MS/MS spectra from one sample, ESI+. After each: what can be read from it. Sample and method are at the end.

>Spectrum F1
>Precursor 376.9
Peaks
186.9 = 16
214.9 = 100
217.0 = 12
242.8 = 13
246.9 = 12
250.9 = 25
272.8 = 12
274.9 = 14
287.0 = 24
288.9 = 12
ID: Reads as inorganic or metal-containing ion. tR 6.3 min.

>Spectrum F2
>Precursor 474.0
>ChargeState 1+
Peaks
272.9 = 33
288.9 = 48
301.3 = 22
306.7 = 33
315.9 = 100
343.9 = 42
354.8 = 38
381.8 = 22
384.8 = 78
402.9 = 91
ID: Reads as inorganic or metal-containing ion. tR 6.1 min.

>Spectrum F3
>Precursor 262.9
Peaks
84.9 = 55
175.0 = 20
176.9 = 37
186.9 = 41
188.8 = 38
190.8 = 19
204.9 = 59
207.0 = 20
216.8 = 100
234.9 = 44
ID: Reads as inorganic or metal-containing ion. tR 6.1 min.

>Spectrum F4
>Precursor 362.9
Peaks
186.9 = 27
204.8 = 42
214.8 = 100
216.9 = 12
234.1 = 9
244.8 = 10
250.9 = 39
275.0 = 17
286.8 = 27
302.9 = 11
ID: Reads as inorganic or metal-containing ion. tR 6.4 min.

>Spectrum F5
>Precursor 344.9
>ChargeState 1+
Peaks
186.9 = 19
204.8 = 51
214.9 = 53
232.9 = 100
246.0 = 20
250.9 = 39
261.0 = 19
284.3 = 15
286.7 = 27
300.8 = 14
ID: Reads as inorganic or metal-containing ion. tR 6.1 min.

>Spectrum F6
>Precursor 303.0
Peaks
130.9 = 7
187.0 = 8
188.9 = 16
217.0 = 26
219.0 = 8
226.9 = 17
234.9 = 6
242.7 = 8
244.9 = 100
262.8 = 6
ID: Reads as inorganic or metal-containing ion. tR 6.3 min.

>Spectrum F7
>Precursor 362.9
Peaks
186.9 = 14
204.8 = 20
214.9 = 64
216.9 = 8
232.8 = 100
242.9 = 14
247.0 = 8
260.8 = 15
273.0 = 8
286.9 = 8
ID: Reads as inorganic or metal-containing ion. tR 6.3 min.

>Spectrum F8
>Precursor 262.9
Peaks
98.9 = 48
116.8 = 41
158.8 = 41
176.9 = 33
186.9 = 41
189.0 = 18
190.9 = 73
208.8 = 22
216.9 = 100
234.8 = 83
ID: Reads as inorganic or metal-containing ion. tR 6.4 min.

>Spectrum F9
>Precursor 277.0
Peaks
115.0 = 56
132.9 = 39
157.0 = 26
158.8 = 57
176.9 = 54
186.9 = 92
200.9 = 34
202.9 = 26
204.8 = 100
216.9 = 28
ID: Reads as inorganic or metal-containing ion. tR 6.3 min.

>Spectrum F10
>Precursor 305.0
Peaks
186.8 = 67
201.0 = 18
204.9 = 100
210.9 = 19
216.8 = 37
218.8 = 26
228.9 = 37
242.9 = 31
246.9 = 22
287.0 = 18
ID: Reads as inorganic or metal-containing ion. tR 6.4 min.

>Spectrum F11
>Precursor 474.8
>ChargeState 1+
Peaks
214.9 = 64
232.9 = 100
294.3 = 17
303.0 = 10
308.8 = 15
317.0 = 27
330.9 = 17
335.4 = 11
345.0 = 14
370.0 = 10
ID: Reads as inorganic or metal-containing ion. tR 6.1 min.

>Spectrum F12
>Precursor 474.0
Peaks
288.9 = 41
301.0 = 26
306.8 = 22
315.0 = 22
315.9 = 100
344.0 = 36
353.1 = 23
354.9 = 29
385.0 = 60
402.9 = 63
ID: Reads as inorganic or metal-containing ion. tR 6.2 min.

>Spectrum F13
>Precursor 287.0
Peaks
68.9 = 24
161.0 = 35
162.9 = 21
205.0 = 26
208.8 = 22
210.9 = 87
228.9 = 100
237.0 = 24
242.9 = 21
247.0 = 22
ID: Reads as inorganic or metal-containing ion. tR 6.4 min.

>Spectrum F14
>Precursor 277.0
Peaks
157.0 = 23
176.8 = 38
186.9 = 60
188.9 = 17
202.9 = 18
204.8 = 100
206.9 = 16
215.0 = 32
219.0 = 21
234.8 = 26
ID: Reads as inorganic or metal-containing ion. tR 6.1 min.

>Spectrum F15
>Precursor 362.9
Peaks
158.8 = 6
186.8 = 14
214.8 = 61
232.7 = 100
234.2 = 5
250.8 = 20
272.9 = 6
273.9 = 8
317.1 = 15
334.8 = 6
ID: Reads as inorganic or metal-containing ion. tR 6.0 min.

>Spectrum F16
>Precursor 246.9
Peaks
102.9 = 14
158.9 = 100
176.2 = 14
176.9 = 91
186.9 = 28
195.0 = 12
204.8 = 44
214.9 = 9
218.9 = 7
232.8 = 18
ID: Reads as inorganic or metal-containing ion. tR 6.3 min.

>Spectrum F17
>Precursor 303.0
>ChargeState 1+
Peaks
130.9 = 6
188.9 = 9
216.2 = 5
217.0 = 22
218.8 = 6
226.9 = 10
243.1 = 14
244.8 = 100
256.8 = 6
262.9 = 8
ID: Reads as inorganic or metal-containing ion. tR 6.4 min.

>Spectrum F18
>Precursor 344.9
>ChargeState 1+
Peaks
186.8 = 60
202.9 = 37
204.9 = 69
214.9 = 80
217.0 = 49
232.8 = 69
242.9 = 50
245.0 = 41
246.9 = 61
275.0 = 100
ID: Reads as inorganic or metal-containing ion. tR 6.2 min.

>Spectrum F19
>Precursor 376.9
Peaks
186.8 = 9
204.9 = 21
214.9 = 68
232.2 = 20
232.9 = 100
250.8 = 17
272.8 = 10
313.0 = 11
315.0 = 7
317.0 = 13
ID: Reads as inorganic or metal-containing ion. tR 6.0 min.

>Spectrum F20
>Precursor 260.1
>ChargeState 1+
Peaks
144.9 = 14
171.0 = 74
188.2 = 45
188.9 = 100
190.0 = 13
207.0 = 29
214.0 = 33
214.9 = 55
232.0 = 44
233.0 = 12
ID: Reads as inorganic or metal-containing ion. tR 6.3 min.

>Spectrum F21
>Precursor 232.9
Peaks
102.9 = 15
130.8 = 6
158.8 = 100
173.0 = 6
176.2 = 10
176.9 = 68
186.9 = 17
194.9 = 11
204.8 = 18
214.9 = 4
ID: Reads as inorganic or metal-containing ion. tR 6.3 min.

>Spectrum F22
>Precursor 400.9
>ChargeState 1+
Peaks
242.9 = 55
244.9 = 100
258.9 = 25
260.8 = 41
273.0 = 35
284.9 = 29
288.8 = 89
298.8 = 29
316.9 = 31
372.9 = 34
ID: Reads as inorganic or metal-containing ion. tR 6.4 min.

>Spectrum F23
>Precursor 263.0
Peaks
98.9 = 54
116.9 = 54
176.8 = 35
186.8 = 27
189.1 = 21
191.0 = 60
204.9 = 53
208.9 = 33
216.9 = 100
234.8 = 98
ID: Reads as inorganic or metal-containing ion. tR 6.4 min.

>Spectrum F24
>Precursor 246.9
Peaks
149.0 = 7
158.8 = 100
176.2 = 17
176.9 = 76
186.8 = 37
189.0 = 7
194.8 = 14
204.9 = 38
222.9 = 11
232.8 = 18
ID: Reads as inorganic or metal-containing ion. tR 6.2 min.

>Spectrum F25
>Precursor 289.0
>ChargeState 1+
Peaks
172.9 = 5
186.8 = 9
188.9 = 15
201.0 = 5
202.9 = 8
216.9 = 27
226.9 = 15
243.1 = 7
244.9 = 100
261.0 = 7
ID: Reads as inorganic or metal-containing ion. tR 6.4 min.

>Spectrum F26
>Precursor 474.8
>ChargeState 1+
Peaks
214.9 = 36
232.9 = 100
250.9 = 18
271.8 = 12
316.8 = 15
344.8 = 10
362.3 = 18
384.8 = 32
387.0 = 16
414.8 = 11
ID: Reads as inorganic or metal-containing ion. tR 6.4 min.

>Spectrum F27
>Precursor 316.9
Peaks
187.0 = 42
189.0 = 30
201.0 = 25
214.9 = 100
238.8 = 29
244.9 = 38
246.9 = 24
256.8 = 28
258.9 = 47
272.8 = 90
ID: Reads as inorganic or metal-containing ion. tR 6.4 min.

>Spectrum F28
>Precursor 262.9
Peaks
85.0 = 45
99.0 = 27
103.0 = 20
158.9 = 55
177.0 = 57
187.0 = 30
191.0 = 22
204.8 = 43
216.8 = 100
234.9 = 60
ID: Reads as inorganic or metal-containing ion. tR 6.2 min.

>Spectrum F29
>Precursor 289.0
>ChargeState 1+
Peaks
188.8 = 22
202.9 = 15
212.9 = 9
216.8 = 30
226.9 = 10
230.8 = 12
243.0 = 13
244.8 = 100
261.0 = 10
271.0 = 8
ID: Reads as inorganic or metal-containing ion. tR 6.2 min.

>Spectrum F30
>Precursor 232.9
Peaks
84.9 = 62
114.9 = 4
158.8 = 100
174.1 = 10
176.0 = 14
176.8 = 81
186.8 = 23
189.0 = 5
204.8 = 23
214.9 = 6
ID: Reads as inorganic or metal-containing ion. tR 6.4 min.

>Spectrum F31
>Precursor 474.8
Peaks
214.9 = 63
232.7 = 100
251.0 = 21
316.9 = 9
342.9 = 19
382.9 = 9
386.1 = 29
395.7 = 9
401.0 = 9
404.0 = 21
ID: Reads as inorganic or metal-containing ion. tR 6.0 min.

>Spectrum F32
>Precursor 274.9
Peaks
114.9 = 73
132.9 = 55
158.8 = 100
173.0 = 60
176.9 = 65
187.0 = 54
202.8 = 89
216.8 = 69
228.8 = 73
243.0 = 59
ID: Reads as inorganic or metal-containing ion. tR 6.3 min.

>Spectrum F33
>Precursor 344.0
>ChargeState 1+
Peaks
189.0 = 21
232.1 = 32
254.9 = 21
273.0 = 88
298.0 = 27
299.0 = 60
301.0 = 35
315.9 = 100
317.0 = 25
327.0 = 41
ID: Reads as inorganic or metal-containing ion. tR 6.0 min.

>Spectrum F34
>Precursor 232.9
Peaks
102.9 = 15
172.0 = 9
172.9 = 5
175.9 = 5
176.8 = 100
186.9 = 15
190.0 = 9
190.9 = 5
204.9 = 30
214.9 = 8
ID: Reads as inorganic or metal-containing ion. tR 6.0 min.

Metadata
Source given for the study: grassland soil
MS platform: Orbitrap Fusion
Preparation in this study: Soil extracted with water; analysed by LC-MS on an Orbitrap Fusion.
Study design: Water extract of grassland soil from a prairie biological station was analysed by LC-MS as a tutorial dataset.
Material: soil
Method: Orbitrap Fusion
Setting: prairie grassland
Extract: water
Title: Konza Prairie soil LCMS analysis
Keywords: soil, metals, grassland
MassIVE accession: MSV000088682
